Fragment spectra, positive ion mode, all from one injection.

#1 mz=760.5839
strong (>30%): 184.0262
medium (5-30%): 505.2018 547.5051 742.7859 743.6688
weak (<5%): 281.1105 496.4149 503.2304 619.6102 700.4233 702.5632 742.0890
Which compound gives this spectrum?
Tentative composition C42H83NO8P+. A better scan would help confirm this. Much of the strong signal is not assigned to this ion. Retention 78.5 min.

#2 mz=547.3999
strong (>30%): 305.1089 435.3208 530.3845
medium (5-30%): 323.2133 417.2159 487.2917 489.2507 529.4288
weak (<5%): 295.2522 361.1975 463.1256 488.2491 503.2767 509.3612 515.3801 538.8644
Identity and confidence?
Ion formula C33H55O6+; adduct and structure open. A better scan would help confirm this. Much of the strong signal is not assigned to this ion. Retention 78.6 min.

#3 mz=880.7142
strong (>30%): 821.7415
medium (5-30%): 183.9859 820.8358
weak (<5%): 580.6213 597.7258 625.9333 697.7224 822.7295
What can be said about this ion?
Tentative composition C52H99NO7P+. This ion alone may not settle the call. Retention 78.7 min.

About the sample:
Sample origin: Homo sapiens
Mass spectrometer: LTQ Orbitrap Velos
Study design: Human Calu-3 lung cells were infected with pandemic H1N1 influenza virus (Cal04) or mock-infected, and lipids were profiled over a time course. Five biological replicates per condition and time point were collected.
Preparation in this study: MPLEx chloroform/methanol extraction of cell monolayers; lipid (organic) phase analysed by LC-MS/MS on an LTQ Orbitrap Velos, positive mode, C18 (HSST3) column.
Sample metadata: strain: Calu-3; extract: MPLEx chloroform/methanol, organic phase (lipids); method: lipidomics LC-MS/MS, positive mode, C18 column, LTQ Orbitrap Velos; time: 12 h; material: cultured lung cells, lipid extract; treatment: mock infection
Dataset: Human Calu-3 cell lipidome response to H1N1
